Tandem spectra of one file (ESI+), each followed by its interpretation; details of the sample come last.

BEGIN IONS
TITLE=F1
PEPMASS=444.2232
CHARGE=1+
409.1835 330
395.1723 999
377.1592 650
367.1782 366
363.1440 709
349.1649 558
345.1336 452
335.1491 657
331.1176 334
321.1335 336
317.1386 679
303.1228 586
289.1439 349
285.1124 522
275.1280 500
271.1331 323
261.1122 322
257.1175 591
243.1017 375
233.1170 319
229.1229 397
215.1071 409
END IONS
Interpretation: C21H34NO9+; most likely C21H30O9 as [M+NH4]+. No structure assigned. Confidence 0.96. It comes off at 507 s.
Assigned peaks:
- m/z 215.1071 C14H15O2+
- m/z 229.1229 C15H17O2+
- m/z 233.1170 C14H17O3+
- m/z 243.1017 C15H15O3+
- m/z 317.1386 C18H21O5+
- m/z 331.1176 C18H19O6+
- m/z 335.1491 C18H23O6+
- m/z 345.1336 C19H21O6+
- m/z 349.1649 C19H25O6+
- m/z 363.1440 C19H23O7+
- m/z 377.1592 C20H25O7+

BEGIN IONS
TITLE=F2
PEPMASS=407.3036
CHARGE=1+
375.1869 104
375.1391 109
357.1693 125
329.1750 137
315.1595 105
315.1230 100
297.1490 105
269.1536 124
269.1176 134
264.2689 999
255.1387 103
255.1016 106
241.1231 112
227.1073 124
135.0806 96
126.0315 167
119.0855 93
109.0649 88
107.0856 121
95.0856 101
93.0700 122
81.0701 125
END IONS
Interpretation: Low-mass fragments fit 135.0806 C9H11O+, 119.0855 C9H11+, 109.0649 C7H9O+, 107.0856 C8H11+, 95.0856 C7H11+, 93.0700 C7H9+, 81.0701 C6H9+. It comes off at 507 s.

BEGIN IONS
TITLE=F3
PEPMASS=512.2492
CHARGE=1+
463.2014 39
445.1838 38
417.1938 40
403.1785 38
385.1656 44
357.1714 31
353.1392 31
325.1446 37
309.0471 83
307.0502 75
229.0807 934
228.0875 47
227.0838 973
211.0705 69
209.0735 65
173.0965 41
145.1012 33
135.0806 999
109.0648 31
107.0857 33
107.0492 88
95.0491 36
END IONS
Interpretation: Tentative composition C25H38NO10+. A better scan would help confirm this. It comes off at 508 s.

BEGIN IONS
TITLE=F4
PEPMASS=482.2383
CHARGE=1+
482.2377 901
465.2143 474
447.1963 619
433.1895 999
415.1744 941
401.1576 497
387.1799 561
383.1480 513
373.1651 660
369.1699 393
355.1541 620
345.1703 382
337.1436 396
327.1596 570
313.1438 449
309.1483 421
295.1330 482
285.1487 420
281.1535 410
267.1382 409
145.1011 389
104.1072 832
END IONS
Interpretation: Composition C24H36NO9+; not identified further. Confidence 1.00. It comes off at 509 s.
Assigned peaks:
- m/z 145.1011 C11H13+
- m/z 285.1487 C18H21O3+
- m/z 337.1436 C21H21O4+
- m/z 345.1703 C20H25O5+
- m/z 355.1541 C21H23O5+
- m/z 369.1699 C22H25O5+
- m/z 373.1651 C21H25O6+
- m/z 387.1799 C22H27O6+
- m/z 415.1744 C23H27O7+
- m/z 482.2377 C24H36NO9+ precursor

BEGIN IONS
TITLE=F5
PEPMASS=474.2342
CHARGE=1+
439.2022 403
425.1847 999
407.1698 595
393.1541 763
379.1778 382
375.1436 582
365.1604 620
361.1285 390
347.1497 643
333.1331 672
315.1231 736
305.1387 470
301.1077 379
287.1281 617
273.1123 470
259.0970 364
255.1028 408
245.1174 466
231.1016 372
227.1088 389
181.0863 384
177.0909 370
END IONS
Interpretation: Tentative composition C22H36NO10+. Confidence 0.69. It comes off at 512 s.
Assigned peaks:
- m/z 177.0909 C11H13O2+
- m/z 181.0863 C10H13O3+
- m/z 231.1016 C14H15O3+
- m/z 245.1174 C15H17O3+
- m/z 255.1028 C16H15O3+
- m/z 259.0970 C15H15O4+
- m/z 347.1497 C19H23O6+
- m/z 361.1285 C19H21O7+
- m/z 365.1604 C19H25O7+
- m/z 375.1436 C20H23O7+
- m/z 393.1541 C20H25O8+
- m/z 407.1698 C21H27O8+

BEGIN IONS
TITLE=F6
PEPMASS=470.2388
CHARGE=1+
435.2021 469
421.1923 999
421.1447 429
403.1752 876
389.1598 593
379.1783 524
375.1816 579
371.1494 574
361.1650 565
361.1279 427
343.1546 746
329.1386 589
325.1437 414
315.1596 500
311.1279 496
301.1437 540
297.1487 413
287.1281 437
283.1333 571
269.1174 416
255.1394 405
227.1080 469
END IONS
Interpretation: Composition C23H36NO9+; not identified further. Confidence 0.99. It comes off at 513 s.
Assigned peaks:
- m/z 325.1437 C20H21O4+
- m/z 343.1546 C20H23O5+
- m/z 361.1650 C20H25O6+
- m/z 371.1494 C21H23O6+
- m/z 375.1816 C21H27O6+
- m/z 379.1783 C23H25NO4+•
- m/z 389.1598 C21H25O7+
- m/z 403.1752 C22H27O7+
- m/z 435.2021 C23H31O8+

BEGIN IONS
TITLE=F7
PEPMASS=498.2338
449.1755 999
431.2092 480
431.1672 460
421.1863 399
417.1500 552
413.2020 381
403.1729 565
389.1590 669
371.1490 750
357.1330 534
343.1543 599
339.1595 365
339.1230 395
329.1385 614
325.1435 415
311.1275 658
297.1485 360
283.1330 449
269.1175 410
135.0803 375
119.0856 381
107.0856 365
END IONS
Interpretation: Tentative composition C24H36NO10+. Confidence 0.69. It comes off at 515 s.
Assigned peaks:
- m/z 107.0856 C8H11+
- m/z 119.0856 C9H11+
- m/z 135.0803 C9H11O+
- m/z 269.1175 C17H17O3+
- m/z 339.1595 C21H23O4+
- m/z 371.1490 C21H23O6+
- m/z 389.1590 C21H25O7+
- m/z 421.1863 C22H29O8+

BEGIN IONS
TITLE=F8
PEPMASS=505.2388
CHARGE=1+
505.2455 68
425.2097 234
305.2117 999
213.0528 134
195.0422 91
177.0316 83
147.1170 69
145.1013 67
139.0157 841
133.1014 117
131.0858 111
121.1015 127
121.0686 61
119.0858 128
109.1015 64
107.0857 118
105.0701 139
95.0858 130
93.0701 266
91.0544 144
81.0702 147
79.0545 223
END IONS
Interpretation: Low-mass fragments fit 147.1170 C11H15+, 145.1013 C11H13+, 133.1014 C10H13+, 131.0858 C10H11+, 121.1015 C9H13+, 119.0858 C9H11+, 109.1015 C8H13+, 107.0857 C8H11+, 105.0701 C8H9+, 95.0858 C7H11+, 93.0701 C7H9+, 91.0544 C7H7+, 81.0702 C6H9+, 79.0545 C6H7+. It comes off at 515 s.

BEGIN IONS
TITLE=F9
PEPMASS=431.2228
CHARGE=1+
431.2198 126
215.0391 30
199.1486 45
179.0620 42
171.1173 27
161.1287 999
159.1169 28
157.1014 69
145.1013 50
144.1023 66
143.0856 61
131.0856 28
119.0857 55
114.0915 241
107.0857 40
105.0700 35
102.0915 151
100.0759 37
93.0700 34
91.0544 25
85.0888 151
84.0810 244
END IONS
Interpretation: Low-mass fragments fit 161.1287 C7H17N2O2+, 157.1014 C12H13+, 145.1013 C11H13+, 144.1023 C7H14NO2+, 143.0856 C11H11+, 119.0857 C9H11+, 114.0915 C6H12NO+, 102.0915 C5H12NO+, 84.0810 C5H10N+. Commonly read as 84.0810 (lysine or pipecolate immonium), though other structures fit. Ranked ion formulas (unconfirmed): C22H37Cl2N2O2+ 0.09. It comes off at 524 s.

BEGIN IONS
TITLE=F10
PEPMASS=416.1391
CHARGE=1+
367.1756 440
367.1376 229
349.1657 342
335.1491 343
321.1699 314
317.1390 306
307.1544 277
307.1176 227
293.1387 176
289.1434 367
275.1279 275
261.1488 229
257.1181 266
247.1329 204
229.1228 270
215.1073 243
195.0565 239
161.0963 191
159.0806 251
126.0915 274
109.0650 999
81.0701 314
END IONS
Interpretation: C20H28Cl2NO4+; most likely C20H27Cl2NO4 as [M+H]+. No structure assigned. A better scan would help confirm this. Confidence 0.70. It comes off at 525 s.
Assigned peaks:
- m/z 81.0701 C6H9+
- m/z 109.0650 C7H9O+
- m/z 126.0915 C7H12NO+
- m/z 159.0806 C11H11O+
- m/z 161.0963 C11H13O+
- m/z 195.0565 C11H12ClO+
- m/z 215.1073 C14H15O2+
- m/z 229.1228 C15H17O2+
- m/z 247.1329 C15H19O3+
- m/z 257.1181 C13H20ClNO2+•
- m/z 261.1488 C16H21O3+
- m/z 275.1279 C16H19O4+
- m/z 289.1434 C17H21O4+
- m/z 317.1390 C15H24ClNO4+•

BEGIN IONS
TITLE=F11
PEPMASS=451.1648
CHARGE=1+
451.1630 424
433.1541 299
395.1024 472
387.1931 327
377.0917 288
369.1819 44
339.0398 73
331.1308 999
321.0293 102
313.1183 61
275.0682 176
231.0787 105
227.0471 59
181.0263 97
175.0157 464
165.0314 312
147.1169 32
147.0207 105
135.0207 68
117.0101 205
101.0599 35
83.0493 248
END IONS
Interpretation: Tentative composition C19H33O8P2+. Confidence 0.61. It comes off at 527 s.
Assigned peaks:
- m/z 83.0493 C5H7O+
- m/z 135.0207 C4H8O3P+
- m/z 147.0207 C5H8O3P+
- m/z 165.0314 C5H10O4P+
- m/z 175.0157 C6H8O4P+
- m/z 181.0263 C5H10O5P+
- m/z 227.0471 C10H12O4P+
- m/z 231.0787 C10H16O4P+
- m/z 321.0293 C11H15O7P2+
- m/z 339.0398 C11H17O8P2+
- m/z 377.0917 C15H23O7P2+
- m/z 395.1024 C15H25O8P2+
- m/z 433.1541 C19H31O7P2+
- m/z 451.1630 C19H33O8P2+ precursor

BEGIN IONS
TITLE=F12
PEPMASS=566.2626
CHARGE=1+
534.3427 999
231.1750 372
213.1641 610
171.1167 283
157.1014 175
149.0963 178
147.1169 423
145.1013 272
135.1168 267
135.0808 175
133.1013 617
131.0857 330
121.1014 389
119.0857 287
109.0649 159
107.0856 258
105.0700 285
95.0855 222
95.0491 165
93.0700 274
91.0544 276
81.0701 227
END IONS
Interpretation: Tentative composition C25H44NO11S+. Confidence 0.75. It comes off at 527 s.
Assigned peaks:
- m/z 81.0701 C6H9+
- m/z 91.0544 C7H7+
- m/z 93.0700 C7H9+
- m/z 95.0491 C6H7O+
- m/z 95.0855 C7H11+
- m/z 105.0700 C8H9+
- m/z 107.0856 C8H11+
- m/z 109.0649 C7H9O+
- m/z 119.0857 C9H11+
- m/z 121.1014 C9H13+
- m/z 131.0857 C10H11+
- m/z 133.1013 C10H13+
- m/z 135.0808 C9H11O+
- m/z 135.1168 C10H15+
- m/z 145.1013 C11H13+
- m/z 147.1169 C11H15+
- m/z 149.0963 C10H13O+
- m/z 157.1014 C12H13+
- m/z 171.1167 C13H15+
- m/z 213.1641 C16H21+
- m/z 231.1750 C16H23O+

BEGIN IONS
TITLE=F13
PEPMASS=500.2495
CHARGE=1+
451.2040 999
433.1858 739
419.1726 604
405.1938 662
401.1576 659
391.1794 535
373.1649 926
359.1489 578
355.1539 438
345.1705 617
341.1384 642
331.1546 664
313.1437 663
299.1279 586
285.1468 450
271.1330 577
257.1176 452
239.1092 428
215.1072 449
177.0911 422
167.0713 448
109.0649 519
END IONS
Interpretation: C24H38NO10+; most likely C24H34O10 as [M+NH4]+. No structure assigned. Confidence 0.87. It comes off at 527 s.
Assigned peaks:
- m/z 109.0649 C7H9O+
- m/z 167.0713 C9H11O3+
- m/z 177.0911 C11H13O2+
- m/z 215.1072 C14H15O2+
- m/z 257.1176 C16H17O3+
- m/z 271.1330 C17H19O3+
- m/z 355.1539 C21H23O5+
- m/z 373.1649 C21H25O6+
- m/z 433.1858 C23H29O8+

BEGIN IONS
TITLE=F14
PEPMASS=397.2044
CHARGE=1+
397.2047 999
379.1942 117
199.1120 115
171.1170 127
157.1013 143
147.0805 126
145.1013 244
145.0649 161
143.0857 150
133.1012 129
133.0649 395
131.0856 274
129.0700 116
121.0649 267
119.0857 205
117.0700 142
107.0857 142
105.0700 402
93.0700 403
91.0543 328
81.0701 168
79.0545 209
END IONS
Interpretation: Neutral losses: H2O to 379.1942. Ranked ion formulas (unconfirmed): C21H33O5S+ 0.53; C24H30ClN2O+ 0.17. The first would be C21H32O5S as [M+H]+. If C21H33O5S+: peaks explained: 379.1942 C21H31O4S+, 199.1120 C14H15O+, 171.1170 C13H15+, 157.1013 C12H13+, 147.0805 C10H11O+, 145.1013 C11H13+, 145.0649 C10H9O+, 143.0857 C11H11+, 133.1012 C10H13+, 133.0649 C9H9O+, 131.0856 C10H11+, 129.0700 C10H9+, 121.0649 C8H9O+, 119.0857 C9H11+, 117.0700 C9H9+, 107.0857 C8H11+, 105.0700 C8H9+, 93.0700 C7H9+, 91.0543 C7H7+, 81.0701 C6H9+, 79.0545 C6H7+. It comes off at 528 s.

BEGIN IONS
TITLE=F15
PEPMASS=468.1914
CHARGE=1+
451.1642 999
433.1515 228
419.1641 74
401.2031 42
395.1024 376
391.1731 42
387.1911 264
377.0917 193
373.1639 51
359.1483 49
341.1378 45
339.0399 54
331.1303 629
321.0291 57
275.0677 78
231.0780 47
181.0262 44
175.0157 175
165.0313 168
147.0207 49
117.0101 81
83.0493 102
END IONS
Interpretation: Reads as metal adduct ion. Confidence 0.52. It comes off at 528 s.

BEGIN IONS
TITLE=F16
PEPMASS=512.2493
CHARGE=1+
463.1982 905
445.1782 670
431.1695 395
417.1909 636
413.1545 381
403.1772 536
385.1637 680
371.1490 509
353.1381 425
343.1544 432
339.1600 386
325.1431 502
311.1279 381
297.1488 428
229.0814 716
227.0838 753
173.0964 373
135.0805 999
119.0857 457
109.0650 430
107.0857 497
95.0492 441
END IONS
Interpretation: Composition C25H38NO10+; not identified further. A better scan would help confirm this. Confidence 0.98. It comes off at 528 s.
Assigned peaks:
- m/z 95.0492 C6H7O+
- m/z 107.0857 C8H11+
- m/z 109.0650 C7H9O+
- m/z 119.0857 C9H11+
- m/z 135.0805 C9H11O+
- m/z 173.0964 C12H13O+
- m/z 417.1909 C23H29O7+
- m/z 431.1695 C23H27O8+
- m/z 463.1982 C24H31O9+

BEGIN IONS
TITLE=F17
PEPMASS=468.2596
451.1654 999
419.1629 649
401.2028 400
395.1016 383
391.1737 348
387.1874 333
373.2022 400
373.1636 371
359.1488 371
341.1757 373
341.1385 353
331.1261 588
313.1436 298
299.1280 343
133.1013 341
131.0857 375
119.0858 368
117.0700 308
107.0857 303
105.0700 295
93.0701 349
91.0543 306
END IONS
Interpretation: Composition C24H38NO8+; not identified further. Confidence 1.00. It comes off at 531 s.
Assigned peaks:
- m/z 91.0543 C7H7+
- m/z 93.0701 C7H9+
- m/z 105.0700 C8H9+
- m/z 107.0857 C8H11+
- m/z 117.0700 C9H9+
- m/z 119.0858 C9H11+
- m/z 131.0857 C10H11+
- m/z 133.1013 C10H13+
- m/z 331.1261 C14H21NO8+•
- m/z 341.1757 C21H25O4+
- m/z 373.2022 C22H29O5+

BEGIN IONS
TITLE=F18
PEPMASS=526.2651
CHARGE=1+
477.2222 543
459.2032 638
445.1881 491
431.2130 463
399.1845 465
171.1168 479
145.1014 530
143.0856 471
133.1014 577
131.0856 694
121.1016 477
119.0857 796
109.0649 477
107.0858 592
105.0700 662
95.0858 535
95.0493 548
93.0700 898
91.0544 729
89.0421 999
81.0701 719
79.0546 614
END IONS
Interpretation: C26H40NO10+; most likely C26H36O10 as [M+NH4]+. No structure assigned. Confidence 0.82. It comes off at 532 s.
Assigned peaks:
- m/z 79.0546 C6H7+
- m/z 81.0701 C6H9+
- m/z 91.0544 C7H7+
- m/z 93.0700 C7H9+
- m/z 95.0493 C6H7O+
- m/z 95.0858 C7H11+
- m/z 105.0700 C8H9+
- m/z 107.0858 C8H11+
- m/z 109.0649 C7H9O+
- m/z 119.0857 C9H11+
- m/z 121.1016 C9H13+
- m/z 131.0856 C10H11+
- m/z 133.1014 C10H13+
- m/z 143.0856 C11H11+
- m/z 145.1014 C11H13+
- m/z 171.1168 C13H15+
- m/z 459.2032 C25H31O8+

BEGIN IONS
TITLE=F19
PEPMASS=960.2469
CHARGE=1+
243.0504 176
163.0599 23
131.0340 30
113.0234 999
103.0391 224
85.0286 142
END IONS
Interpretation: Tentative composition C36H50NO29+. Confidence 0.64. It comes off at 533 s.
Assigned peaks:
- m/z 85.0286 C4H5O2+
- m/z 103.0391 C4H7O3+
- m/z 113.0234 C5H5O3+
- m/z 243.0504 C10H11O7+
Possible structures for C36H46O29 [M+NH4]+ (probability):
- COC(=O)CC(OC(=O)CC(OC(=O)CC(O)C(=O)OC(CC(=O)OC(CC(=O)OC)C(=O)OC)C(=O)OC(CC(=O)OC)C(=O)OC)C(=O)OC(CC(=O)OC)C(=O)OC)C(=O)OC (0.30)
- something else (0.70)

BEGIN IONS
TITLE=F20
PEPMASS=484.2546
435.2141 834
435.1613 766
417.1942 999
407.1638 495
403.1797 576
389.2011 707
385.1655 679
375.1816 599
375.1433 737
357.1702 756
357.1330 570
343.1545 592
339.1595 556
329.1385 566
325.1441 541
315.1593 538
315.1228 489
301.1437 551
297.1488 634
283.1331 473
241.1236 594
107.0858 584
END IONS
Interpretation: Composition C24H38NO9+; not identified further. A better scan would help confirm this. It comes off at 536 s.

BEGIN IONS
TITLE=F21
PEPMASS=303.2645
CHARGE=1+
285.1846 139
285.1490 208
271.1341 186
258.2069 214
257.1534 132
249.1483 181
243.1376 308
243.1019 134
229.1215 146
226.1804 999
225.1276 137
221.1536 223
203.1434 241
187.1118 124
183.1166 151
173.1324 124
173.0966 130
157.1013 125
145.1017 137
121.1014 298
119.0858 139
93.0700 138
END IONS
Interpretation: Neutral losses: C2H7N to 258.2069. Low-mass fragments fit 93.0700 C7H9+. It comes off at 538 s.

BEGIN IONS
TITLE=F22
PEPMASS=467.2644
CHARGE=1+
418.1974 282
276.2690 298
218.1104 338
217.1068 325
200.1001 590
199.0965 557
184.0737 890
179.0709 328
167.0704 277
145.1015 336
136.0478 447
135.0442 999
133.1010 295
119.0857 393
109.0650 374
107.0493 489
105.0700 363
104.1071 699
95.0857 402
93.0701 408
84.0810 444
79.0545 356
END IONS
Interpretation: Low-mass fragments fit 167.0704 C9H11O3+, 145.1015 C11H13+, 133.1010 C10H13+, 119.0857 C9H11+, 109.0650 C7H9O+, 107.0493 C7H7O+, 105.0700 C8H9+, 104.1071 C5H14NO+, 95.0857 C7H11+, 93.0701 C7H9+, 84.0810 C5H10N+, 79.0545 C6H7+. Commonly read as 104.1071 (choline), 84.0810 (lysine or pipecolate immonium), though other structures fit. It comes off at 539 s.

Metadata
Source given for the study: Ocean Environmental Samples
Mass spectrometer: Q Exactive
This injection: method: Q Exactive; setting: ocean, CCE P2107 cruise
Study: 220420 CCEP2107JA EnvMetabOrbi
Tags: Ocean
